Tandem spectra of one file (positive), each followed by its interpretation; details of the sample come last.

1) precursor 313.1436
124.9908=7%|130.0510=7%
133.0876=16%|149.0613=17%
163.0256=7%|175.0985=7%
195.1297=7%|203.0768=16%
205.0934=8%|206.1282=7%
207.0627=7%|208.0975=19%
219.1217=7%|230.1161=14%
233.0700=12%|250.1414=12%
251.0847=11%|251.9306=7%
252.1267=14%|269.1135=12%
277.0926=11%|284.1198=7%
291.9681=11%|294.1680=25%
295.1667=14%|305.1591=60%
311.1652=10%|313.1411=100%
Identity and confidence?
Ion formula C19H21O4+; adduct and structure open. This scan alone may not settle the call. Much of the strong signal is not assigned to this ion. It comes off at 2.8 min.

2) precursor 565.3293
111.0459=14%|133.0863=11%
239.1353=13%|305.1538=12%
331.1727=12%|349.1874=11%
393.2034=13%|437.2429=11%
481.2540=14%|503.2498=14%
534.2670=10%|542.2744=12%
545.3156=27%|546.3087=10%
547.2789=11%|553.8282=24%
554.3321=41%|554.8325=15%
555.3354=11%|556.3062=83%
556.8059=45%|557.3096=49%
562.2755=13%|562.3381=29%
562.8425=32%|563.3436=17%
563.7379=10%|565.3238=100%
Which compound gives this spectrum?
Ion formula C25H46N6NaO7+; adduct and structure open. Another ion of the same compound would help confirm this. Much of the strong signal is not assigned to this ion. It comes off at 3.2 min.

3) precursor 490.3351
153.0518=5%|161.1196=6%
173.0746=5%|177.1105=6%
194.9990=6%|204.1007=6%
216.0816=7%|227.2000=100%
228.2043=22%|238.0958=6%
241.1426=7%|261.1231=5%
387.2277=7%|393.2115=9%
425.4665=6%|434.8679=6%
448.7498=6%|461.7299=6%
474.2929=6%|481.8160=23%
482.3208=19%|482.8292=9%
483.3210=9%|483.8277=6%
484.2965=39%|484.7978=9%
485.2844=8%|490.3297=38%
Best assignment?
Best ion formula, uncertain: C25H48NO8+. It comes off at 6.1 min.

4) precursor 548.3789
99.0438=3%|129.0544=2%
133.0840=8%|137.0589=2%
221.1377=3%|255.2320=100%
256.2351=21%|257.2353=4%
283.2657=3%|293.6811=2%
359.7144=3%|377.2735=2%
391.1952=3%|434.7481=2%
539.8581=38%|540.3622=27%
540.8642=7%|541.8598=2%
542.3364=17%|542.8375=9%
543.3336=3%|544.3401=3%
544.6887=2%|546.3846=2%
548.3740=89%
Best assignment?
Ion formula C28H54NO9+; adduct and structure open. This scan alone may not settle the call. It comes off at 6.7 min.

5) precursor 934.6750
95.0870=6%|109.0277=6% C6H5O2+
137.0604=6% C8H9O2+|220.1249=6%
222.1441=6%|227.2006=8%
283.2636=100% C18H35O2+|284.2668=17%
285.1093=5%|285.2717=6%
311.2985=6%|321.1016=6%
349.1957=6%|609.4540=6%
654.3818=5%|683.3803=6%
789.4791=6%|847.5357=6%
850.3017=5%|896.7773=6%
914.8477=5%|917.6334=8%
918.6372=8% C49H93NO12P+ (loss of CH4)|930.6672=8%
931.0710=6%|931.6445=10%
932.6301=7%|934.6649=85% precursor
What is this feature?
C50H97NO12P+; most likely C50H93O12P as [M+NH4]+. No structure assigned. It comes off at 7.4 min.
Structure candidates for C50H93O12P [M+NH4]+, most likely first: CCCCCCCC=CCCCCCCCCCCC=CCCCCC(=O)OC(COC(=O)CCCCC=CCCCCCCCCC)COP(=O)(O)OC(CO)C(O)C(O)CO: 14%; CCCCCCCC=CCCCCCCCCCCC=CCCCCC(=O)OCC(COP(=O)(O)OC(CO)C(O)C(O)CO)OC(=O)CCCCC=CCCCCCCCCC: 6%; none of these: 80%

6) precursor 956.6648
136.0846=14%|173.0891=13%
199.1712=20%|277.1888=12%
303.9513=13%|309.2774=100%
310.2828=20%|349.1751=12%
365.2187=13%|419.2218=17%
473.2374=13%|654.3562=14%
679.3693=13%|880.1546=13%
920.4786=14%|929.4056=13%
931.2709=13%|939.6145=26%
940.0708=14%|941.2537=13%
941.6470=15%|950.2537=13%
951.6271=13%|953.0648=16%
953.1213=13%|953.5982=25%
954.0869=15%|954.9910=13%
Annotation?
Best ion formula, uncertain: C50H96NNaO12P+. Another ion of the same compound would help confirm this. It comes off at 7.5 min.

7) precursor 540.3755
96.0898=6%|109.1023=5% C8H13+
183.1790=6%|199.1676=6% C12H23O2+
200.1716=4%|200.2009=5% C12H26NO+
227.1999=100%|228.2033=21%
229.2100=6%|255.2320=21% C16H31O2+
256.2354=5%|270.8957=5%
343.2006=5%|351.2172=6%
371.8362=4%|459.2764=5%
506.1674=4%|528.8668=4%
529.3835=5%|531.2141=5%
531.3491=4%|532.3511=4%
537.3866=23%|537.8911=39%
538.3846=11%|538.5439=6%
Annotation?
Likely polysorbate 20, CCCCCCCCCCCC(=O)OCCOCC(OCCO)C1OCC(OCCO)C1OCCO or a close isomer (C26H50O10, [M+NH4]+). It comes off at 8.8 min.
Structure candidates for C26H50O10 [M+NH4]+, most likely first: polysorbate 20, CCCCCCCCCCCC(=O)OCCOCC(OCCO)C1OCC(OCCO)C1OCCO: 70%; none of these: 30%

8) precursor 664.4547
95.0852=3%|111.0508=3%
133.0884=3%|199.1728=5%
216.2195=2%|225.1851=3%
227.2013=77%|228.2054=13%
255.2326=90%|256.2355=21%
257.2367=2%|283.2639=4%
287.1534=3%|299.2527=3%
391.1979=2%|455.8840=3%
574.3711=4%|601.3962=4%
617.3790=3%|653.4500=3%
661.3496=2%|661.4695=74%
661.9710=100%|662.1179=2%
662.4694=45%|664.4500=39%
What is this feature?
Best ion formula, uncertain: C42H64O4P+. The selected precursor is its M+1 isotope peak. It comes off at 9.1 min.

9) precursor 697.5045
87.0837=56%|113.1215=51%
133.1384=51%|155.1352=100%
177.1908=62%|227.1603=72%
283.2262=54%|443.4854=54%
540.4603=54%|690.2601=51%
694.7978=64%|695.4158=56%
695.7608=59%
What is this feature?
Best ion formula, uncertain: C42H70N2O4P+. Another ion of the same compound would help confirm this. It comes off at 9.6 min.

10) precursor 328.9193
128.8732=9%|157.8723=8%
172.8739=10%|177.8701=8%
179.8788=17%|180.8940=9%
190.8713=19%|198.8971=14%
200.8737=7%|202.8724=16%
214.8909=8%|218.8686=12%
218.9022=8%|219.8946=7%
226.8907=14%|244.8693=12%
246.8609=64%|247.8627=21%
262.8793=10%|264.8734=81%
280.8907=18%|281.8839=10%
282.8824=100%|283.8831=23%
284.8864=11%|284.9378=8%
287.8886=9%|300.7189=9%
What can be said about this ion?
Reads as inorganic or metal-containing ion. This scan alone may not settle the call. It comes off at 10.0 min.

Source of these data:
Species: Homo sapiens
Acquired on: maXis
This injection: material: skin swab
Dataset: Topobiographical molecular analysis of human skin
